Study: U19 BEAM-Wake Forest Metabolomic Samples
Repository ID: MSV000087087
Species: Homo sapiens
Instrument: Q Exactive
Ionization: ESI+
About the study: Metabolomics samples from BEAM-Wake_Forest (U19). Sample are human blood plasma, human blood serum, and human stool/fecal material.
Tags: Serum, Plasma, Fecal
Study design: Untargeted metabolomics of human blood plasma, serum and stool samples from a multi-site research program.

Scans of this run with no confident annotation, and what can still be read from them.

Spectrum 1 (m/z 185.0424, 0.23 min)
80.9481,12 | 125.0213,100 (C4H6NaO3+ loss of C2H4O2) | 126.0246,10 | 185.0425,6 (precursor)
Which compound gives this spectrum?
Likely formula C6H10O5 ([M+Na]+, ion C6H10NaO5+). Confidence 0.75.
Chance of each structure for C6H10O5 [M+Na]+: Meglutol, CC(O)(CC(=O)O)CC(=O)O, p=0.18; (1-acetyloxy-1-hydroxyethyl) acetate, CC(=O)OC(C)(O)OC(C)=O, p=0.10; not listed, p=0.72

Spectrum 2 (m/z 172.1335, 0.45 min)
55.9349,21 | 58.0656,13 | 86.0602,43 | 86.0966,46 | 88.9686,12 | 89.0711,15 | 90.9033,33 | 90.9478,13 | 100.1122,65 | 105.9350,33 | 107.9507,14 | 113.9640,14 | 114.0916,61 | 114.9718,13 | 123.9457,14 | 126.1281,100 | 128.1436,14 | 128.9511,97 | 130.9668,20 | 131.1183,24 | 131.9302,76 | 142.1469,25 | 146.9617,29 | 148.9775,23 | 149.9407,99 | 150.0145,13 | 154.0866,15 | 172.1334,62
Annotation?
Likely formula C9H17NO2 ([M+H]+, ion C9H18NO2+). Some main peaks are unassigned, so the spectrum may be mixed.

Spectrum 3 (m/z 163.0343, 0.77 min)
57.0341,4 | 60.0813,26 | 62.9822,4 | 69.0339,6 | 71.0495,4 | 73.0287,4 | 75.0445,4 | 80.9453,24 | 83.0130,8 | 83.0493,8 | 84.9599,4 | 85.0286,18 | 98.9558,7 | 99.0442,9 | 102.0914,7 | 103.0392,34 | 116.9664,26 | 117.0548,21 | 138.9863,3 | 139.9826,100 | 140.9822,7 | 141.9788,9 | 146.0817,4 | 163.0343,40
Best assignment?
Small ions: 85.0286 C4H5O2+. Possible markers: 85.0286 (the acylcarnitine marker).

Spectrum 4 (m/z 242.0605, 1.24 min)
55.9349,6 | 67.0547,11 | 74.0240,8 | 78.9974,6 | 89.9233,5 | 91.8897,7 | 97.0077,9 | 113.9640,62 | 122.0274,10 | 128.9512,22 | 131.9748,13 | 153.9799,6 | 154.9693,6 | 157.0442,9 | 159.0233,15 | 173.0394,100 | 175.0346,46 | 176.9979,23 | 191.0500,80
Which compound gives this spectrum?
Small ions: 74.0240 C2H4NO2+, 67.0547 C5H7+.

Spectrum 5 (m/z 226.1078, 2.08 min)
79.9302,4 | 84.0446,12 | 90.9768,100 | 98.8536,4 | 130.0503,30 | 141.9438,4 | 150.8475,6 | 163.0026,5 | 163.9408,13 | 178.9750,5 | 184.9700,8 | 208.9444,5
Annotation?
Tentative composition C11H16NO4+. A better scan would help confirm this. Some main peaks are unassigned, so the spectrum may be mixed.

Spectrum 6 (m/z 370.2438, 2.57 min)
59.0496,14 (C3H7O+) | 87.0441,13 (C4H7O2+) | 89.0599,100 (C4H9O2+) | 91.8883,5 | 99.9907,6 | 101.0599,77 (C5H9O2+) | 102.0633,5 | 103.0392,8 (C4H7O3+) | 103.0758,11 (C5H11O2+) | 133.0863,45 (C6H13O3+) | 268.7452,6 | 269.1785,7 | 287.0421,6 | 297.1914,12 (C13H29O7+ loss of C3H7NO) | 355.2345,8 | 366.6547,7
Best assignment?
Tentative composition C16H36NO8+. Confidence 0.75.

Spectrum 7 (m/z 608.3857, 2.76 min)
50.0515,3 | 51.9911,3 | 65.0265,3 | 86.0601,11 | 87.0443,16 (C4H7O2+) | 89.0598,100 (C4H9O2+) | 91.8874,4 | 91.8898,6 | 133.0863,61 (C6H13O3+) | 134.0901,7 | 140.8983,4 | 177.1128,9 (C8H17O4+) | 193.9038,6 | 227.0676,5 | 232.2593,4 | 311.1031,4 | 313.3744,5 | 315.2455,4 | 338.7084,4 | 429.4818,4 | 538.7950,4 | 563.0245,5 | 570.9472,5
What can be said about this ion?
[M+NH4]+ of C26H54O14, probably HO-PEG13-OH, OCCOCCOCCOCCOCCOCCOCCOCCOCCOCCOCCOCCOCCO. Class: Organooxygen compounds. A better scan would help confirm this. Confidence 0.74.
Chance of each structure for C26H54O14 [M+NH4]+: HO-PEG13-OH, OCCOCCOCCOCCOCCOCCOCCOCCOCCOCCOCCOCCOCCO, p=0.74; not listed, p=0.26

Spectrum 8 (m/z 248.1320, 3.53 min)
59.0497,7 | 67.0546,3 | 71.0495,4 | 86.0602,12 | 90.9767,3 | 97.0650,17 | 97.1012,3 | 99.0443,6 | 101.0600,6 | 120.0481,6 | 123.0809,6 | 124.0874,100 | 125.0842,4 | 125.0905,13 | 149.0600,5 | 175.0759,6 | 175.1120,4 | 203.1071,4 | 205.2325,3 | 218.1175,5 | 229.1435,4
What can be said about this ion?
Small ions: 101.0600 C5H9O2+, 99.0443 C5H7O2+, 97.0650 C6H9O+, 86.0602 C4H8NO+, 59.0497 C3H7O+.

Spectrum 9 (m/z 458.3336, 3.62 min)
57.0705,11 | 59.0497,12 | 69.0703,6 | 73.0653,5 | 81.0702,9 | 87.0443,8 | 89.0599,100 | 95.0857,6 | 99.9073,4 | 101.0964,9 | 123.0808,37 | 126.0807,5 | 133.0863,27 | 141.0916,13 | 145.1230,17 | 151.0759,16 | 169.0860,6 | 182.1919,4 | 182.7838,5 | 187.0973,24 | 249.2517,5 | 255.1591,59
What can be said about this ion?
Small ions: 151.0759 C9H11O2+, 145.1230 C8H17O2+, 141.0916 C8H13O2+, 133.0863 C6H13O3+, 123.0808 C8H11O+, 101.0964 C6H13O+, 95.0857 C7H11+, 89.0599 C4H9O2+, 87.0443 C4H7O2+, 81.0702 C6H9+, 69.0703 C5H9+, 59.0497 C3H7O+, 57.0705 C4H9+. Possible markers: 133.0863 (polyethylene glycol unit), 89.0599 (polyethylene glycol unit).

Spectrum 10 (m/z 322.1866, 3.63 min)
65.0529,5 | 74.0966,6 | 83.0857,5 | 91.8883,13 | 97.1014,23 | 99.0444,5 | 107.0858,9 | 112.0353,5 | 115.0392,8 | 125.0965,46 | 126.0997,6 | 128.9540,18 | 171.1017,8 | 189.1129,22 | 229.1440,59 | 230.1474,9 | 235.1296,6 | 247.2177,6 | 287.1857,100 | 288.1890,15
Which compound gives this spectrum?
Small ions: 171.1017 C9H15O3+, 125.0965 C8H13O+, 115.0392 C5H7O3+, 107.0858 C8H11+, 99.0444 C5H7O2+, 97.1014 C7H13+, 83.0857 C6H11+, 74.0966 C4H12N+.

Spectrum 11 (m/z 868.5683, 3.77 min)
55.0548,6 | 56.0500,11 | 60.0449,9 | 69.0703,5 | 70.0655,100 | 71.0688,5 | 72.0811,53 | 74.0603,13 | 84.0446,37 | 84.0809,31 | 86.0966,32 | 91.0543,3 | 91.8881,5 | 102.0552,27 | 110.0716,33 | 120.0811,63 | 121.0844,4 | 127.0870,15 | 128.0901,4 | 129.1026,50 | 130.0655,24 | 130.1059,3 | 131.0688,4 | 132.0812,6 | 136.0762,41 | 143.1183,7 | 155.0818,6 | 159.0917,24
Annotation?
Small ions: 159.0917 C10H11N2+, 155.0818 C7H11N2O2+, 143.1183 C7H15N2O+, 136.0762 C8H10NO+, 132.0812 C9H10N+, 130.0655 C9H8N+, 129.1026 C6H13N2O+, 127.0870 C6H11N2O+, 120.0811 C8H10N+, 110.0716 C5H8N3+, 102.0552 C4H8NO2+, 86.0966 C5H12N+, 84.0809 C5H10N+, 84.0446 C4H6NO+, 74.0603 C3H8NO+, 72.0811 C4H10N+, 70.0655 C4H8N+, 69.0703 C5H9+, 60.0449 C2H6NO+, 56.0500 C3H6N+, 55.0548 C4H7+. Possible markers: 159.0917 (tryptophan immonium), 136.0762 (tyrosine immonium), 130.0655 (indole methylene).

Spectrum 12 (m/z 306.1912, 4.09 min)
57.0343,4 (C3H5O+) | 69.0705,7 (C5H9+) | 81.0701,6 (C6H9+) | 86.0224,5 | 90.9769,17 | 91.8888,18 | 101.0599,100 (C5H9O2+) | 103.8874,4 | 110.9850,5 | 115.0760,5 (C6H11O2+ loss of C8H17NO4) | 125.0967,7 (C8H13O+ loss of C6H15NO5) | 139.1123,6 (C9H15O+ loss of C5H13NO5) | 143.1068,5 (C8H15O2+ loss of C6H13NO4) | 229.1435,22 (C12H21O4+ loss of C2H7NO2) | 285.6951,5
What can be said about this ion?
Likely formula C14H24O6 ([M+NH4]+, ion C14H28NO6+). Confidence 0.70.

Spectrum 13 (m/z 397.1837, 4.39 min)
55.0549,11 (C4H7+) | 57.0704,18 (C4H9+) | 59.0496,24 (C3H7O+) | 64.9780,7 | 73.0289,5 (C3H5O2+) | 73.0653,4 (C4H9O+) | 83.0859,6 (C6H11+) | 87.0444,7 (C4H7O2+) | 87.0807,4 | 89.0598,100 (C4H9O2+) | 90.0632,4 | 91.8877,4 | 94.0705,4 | 101.0599,7 (C5H9O2+) | 101.0964,17 (C6H13O+) | 103.0758,7 (C5H11O2+) | 117.0915,4 (C6H13O2+) | 131.1072,6 (C7H15O2+) | 133.0862,17 (C6H13O3+) | 145.1227,26 (C8H17O2+) | 169.0476,7 (C6H10NaO4+) | 177.1127,7 (C8H17O4+) | 189.1495,10 (C10H21O3+) | 191.1286,5 (C9H19O4+) | 194.9360,4 | 241.1054,5 (C10H18NaO5+ loss of C8H12O3) | 262.9232,6 | 397.1828,16 (precursor)
Best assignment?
Likely formula C18H30O8 ([M+Na]+, ion C18H30NaO8+). This ion alone may not settle the call. Confidence 0.75.

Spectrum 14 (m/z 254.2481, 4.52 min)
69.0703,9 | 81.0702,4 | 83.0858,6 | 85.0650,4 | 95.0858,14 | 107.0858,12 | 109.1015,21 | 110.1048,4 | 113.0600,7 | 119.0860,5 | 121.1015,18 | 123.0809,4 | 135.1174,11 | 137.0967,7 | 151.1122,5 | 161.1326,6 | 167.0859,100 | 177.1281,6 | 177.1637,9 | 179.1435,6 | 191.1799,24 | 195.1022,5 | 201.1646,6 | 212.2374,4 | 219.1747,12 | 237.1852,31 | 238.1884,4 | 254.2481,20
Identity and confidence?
Tentative composition C16H32NO+. This ion alone may not settle the call. Some main peaks are unassigned, so the spectrum may be mixed.

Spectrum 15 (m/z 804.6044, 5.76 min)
57.0704,12 (C4H9+) | 59.0496,100 (C3H7O+) | 87.0806,5 (C5H11O+) | 89.0598,11 (C4H9O2+) | 91.8891,3 | 101.0963,5 (C6H13O+) | 103.0756,13 (C5H11O2+) | 115.1119,7 (C7H15O+) | 117.0912,6 (C6H13O2+) | 159.1380,13 (C9H19O2+) | 173.1538,10 (C10H21O2+) | 775.5945,3
Which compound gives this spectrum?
Tentative composition C40H86NO14+. Confidence 0.62.

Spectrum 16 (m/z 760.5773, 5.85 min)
57.0704,12 (C4H9+) | 59.0497,100 (C3H7O+) | 83.0386,3 | 87.0442,7 (C4H7O2+) | 89.0598,13 (C4H9O2+) | 90.9767,8 | 91.8891,4 | 101.0964,5 (C6H13O+) | 103.0756,10 (C5H11O2+) | 115.1120,9 (C7H15O+) | 117.0914,7 (C6H13O2+) | 133.0865,4 (C6H13O3+) | 158.9641,5 | 159.1382,7 (C9H19O2+) | 173.1540,12 (C10H21O2+) | 216.9226,4 | 226.9523,7 | 227.2156,4 | 308.9890,3 | 467.8175,4 | 476.4437,4 | 625.9122,4
What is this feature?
Likely formula C38H78O13 ([M+NH4]+, ion C38H82NO13+). Class: Organooxygen compounds. Confidence 0.71.

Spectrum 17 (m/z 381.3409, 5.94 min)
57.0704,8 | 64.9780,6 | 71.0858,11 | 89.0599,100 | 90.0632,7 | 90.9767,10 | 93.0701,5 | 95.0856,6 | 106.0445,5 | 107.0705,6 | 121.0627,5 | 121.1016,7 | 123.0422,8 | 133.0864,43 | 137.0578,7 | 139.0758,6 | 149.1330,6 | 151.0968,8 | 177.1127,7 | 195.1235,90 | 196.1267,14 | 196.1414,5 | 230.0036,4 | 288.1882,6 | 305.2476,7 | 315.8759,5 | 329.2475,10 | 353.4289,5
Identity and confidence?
[M+NH4]+ of C20H42O5; a weak lead is 3,6,9,12-Tetraoxatetracosan-1-ol, CCCCCCCCCCCCOCCOCCOCCOCCO or something close to it. What was isolated is the M+1 isotope of that ion. Confidence 0.68.
